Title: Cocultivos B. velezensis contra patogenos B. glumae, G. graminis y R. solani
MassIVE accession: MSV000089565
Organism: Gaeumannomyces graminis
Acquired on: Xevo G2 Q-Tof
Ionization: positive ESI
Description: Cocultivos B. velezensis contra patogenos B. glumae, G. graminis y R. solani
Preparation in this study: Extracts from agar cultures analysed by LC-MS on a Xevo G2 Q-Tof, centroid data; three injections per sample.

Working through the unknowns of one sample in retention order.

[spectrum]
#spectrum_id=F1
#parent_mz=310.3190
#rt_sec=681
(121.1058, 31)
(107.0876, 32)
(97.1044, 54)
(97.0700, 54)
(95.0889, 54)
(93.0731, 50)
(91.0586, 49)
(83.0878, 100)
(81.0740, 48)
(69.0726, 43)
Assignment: No formula scored well. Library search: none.

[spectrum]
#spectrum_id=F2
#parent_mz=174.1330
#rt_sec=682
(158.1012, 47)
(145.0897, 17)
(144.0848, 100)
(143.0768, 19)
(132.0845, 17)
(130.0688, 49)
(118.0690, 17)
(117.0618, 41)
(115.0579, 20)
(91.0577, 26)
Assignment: Losses from the precursor: C3H6 to 132.0845, C4H8 to 118.0690, C3H9N to 115.0579. Candidate ion formulas, none certain: C9H20NS+, score 0.48. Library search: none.

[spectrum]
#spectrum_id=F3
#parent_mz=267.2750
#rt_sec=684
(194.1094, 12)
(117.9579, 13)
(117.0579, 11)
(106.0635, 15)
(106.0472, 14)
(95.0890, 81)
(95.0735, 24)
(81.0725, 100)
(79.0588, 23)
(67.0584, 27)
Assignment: No formula scored well. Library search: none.

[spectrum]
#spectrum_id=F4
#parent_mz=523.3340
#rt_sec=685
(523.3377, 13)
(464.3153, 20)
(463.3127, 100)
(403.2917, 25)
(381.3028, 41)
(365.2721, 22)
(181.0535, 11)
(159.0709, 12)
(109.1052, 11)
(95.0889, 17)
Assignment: Losses from the precursor: C2H4O2 to 463.3127. No formula scored well. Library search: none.

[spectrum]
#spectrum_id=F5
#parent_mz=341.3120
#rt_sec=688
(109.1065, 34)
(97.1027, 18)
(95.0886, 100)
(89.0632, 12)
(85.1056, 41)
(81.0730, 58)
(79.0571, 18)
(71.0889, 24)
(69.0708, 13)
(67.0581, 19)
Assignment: By mass alone: 69.0708 C5H9+. No formula scored well. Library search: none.

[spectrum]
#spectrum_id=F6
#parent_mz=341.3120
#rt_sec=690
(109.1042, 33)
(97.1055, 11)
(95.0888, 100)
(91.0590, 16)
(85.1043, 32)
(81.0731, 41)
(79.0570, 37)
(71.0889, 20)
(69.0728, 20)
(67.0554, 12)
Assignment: By mass alone: 67.0554 C5H7+. No formula scored well. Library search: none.

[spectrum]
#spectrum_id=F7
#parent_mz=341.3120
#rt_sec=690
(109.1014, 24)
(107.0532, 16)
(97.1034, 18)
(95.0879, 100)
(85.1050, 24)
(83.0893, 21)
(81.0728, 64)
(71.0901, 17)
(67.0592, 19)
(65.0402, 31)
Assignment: By mass alone: 109.1014 C8H13+. No formula scored well. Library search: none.

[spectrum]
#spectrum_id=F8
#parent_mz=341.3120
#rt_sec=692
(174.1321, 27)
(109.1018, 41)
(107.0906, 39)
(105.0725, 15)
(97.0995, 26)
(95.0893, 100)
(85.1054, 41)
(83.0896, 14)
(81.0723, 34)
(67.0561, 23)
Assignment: By mass alone: 109.1018 C8H13+. No formula scored well. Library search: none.

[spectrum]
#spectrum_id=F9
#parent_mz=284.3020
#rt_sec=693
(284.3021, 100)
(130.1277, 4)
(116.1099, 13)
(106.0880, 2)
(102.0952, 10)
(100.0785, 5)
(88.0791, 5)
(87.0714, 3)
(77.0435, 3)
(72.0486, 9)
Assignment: No formula scored well. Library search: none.

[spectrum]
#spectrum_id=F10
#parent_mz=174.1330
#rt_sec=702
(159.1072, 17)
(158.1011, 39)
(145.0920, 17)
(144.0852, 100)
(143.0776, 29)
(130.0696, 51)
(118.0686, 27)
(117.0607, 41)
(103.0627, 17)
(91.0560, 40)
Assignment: Candidate ion formulas, none certain: C9H20NS+, score 0.43. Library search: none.

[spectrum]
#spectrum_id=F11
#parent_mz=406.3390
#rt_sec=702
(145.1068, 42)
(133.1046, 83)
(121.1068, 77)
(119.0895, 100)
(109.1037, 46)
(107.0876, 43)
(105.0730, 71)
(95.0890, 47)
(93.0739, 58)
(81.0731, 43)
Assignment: No formula scored well. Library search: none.

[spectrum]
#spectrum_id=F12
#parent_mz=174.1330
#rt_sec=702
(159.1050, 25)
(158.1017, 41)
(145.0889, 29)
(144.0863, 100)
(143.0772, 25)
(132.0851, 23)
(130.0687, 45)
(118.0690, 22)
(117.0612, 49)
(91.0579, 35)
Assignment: Losses from the precursor: C3H6 to 132.0851, C4H8 to 118.0690. No formula scored well. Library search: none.

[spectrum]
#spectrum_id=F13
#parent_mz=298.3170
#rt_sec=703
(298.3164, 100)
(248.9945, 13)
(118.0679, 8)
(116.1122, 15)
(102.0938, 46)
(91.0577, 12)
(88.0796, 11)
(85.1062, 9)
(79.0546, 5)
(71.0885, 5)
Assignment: By mass alone: 79.0546 C6H7+. No formula scored well. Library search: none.

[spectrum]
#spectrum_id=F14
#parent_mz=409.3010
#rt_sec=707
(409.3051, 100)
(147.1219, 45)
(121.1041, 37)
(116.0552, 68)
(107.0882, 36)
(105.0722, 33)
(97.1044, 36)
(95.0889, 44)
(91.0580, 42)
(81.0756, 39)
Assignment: No formula scored well. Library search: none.

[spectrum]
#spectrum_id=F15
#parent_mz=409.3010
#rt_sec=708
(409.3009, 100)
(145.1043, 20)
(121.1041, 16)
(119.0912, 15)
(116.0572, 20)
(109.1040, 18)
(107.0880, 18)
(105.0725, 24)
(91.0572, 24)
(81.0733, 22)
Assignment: No formula scored well. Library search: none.

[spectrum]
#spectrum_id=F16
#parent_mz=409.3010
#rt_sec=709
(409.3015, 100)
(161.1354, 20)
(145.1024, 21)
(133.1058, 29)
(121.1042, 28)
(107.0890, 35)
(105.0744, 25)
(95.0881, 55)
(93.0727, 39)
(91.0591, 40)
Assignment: By mass alone: 145.1024 C11H13+. No formula scored well. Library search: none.

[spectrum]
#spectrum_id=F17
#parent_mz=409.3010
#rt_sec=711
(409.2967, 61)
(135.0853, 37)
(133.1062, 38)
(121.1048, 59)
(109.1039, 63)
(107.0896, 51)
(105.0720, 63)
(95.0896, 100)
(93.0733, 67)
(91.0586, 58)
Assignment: No formula scored well. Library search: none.

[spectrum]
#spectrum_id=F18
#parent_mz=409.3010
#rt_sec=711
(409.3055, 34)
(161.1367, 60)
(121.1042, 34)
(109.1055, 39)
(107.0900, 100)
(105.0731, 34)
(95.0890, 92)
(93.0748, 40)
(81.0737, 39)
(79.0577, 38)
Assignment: No formula scored well. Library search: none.

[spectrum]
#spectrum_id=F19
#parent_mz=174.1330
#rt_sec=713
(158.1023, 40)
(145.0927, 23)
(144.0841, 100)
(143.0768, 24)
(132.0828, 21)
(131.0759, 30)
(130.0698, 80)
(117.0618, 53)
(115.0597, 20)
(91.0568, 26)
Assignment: Losses from the precursor: C3H9N to 115.0597. No formula scored well. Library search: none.

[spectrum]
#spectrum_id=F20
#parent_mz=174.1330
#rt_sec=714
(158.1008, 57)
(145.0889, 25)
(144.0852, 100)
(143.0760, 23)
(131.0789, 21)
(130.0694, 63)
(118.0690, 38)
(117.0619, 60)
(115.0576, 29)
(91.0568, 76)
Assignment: Losses from the precursor: C4H8 to 118.0690. No formula scored well. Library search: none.

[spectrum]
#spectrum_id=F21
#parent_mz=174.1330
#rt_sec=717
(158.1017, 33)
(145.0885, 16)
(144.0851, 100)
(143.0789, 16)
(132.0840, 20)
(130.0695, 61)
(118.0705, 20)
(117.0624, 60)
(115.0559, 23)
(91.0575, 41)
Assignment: Losses from the precursor: C4H8 to 118.0705. No formula scored well. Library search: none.

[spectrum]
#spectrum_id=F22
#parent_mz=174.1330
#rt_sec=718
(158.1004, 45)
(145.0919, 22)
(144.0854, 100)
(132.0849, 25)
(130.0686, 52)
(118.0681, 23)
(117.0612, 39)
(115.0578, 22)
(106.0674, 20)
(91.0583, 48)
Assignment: Losses from the precursor: C3H6 to 132.0849, C3H9N to 115.0578. No formula scored well. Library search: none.

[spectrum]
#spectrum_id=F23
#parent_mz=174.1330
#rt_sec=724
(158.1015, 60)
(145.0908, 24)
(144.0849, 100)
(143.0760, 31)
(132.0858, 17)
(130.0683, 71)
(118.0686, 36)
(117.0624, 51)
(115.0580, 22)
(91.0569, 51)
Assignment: Losses from the precursor: C3H6 to 132.0858, C3H9N to 115.0580. No formula scored well. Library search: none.

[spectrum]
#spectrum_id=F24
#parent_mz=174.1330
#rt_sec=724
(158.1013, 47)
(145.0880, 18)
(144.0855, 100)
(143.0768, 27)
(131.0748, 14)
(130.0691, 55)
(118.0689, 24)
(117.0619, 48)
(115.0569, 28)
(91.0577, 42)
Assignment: Losses from the precursor: C4H8 to 118.0689. Candidate ion formulas, none certain: C9H20NS+, score 0.46. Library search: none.

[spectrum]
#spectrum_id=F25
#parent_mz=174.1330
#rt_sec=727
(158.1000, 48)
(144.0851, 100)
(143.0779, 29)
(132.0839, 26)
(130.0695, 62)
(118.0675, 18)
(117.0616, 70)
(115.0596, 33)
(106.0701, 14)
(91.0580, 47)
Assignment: Losses from the precursor: C3H9N to 115.0596, C5H8 to 106.0701. Candidate ion formulas, none certain: C9H20NS+, score 0.43. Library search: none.

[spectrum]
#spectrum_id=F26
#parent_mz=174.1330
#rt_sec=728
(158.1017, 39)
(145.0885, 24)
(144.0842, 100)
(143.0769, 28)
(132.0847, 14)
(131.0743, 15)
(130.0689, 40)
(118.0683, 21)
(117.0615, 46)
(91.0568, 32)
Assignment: Losses from the precursor: C3H6 to 132.0847. No formula scored well. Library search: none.

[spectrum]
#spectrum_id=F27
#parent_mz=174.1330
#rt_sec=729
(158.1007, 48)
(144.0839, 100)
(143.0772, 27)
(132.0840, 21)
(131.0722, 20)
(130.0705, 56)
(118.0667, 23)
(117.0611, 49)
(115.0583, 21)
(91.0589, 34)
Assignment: Losses from the precursor: C3H9N to 115.0583. No formula scored well. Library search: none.

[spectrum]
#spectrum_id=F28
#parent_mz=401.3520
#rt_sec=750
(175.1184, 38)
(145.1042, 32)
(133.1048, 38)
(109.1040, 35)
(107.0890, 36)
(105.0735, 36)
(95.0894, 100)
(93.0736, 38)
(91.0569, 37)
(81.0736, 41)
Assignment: No formula scored well. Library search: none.

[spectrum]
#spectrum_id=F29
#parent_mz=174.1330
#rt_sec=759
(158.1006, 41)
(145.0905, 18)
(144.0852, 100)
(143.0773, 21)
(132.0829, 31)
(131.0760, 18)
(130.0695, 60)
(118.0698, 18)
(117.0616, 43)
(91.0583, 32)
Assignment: Losses from the precursor: C4H8 to 118.0698. Candidate ion formulas, none certain: C9H20NS+, score 0.43. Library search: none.

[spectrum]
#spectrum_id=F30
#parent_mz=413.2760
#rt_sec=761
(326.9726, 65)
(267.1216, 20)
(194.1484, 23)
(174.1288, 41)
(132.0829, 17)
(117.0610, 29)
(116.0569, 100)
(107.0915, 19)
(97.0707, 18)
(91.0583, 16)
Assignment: By mass alone: 174.1288 C12H16N+. No formula scored well. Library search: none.
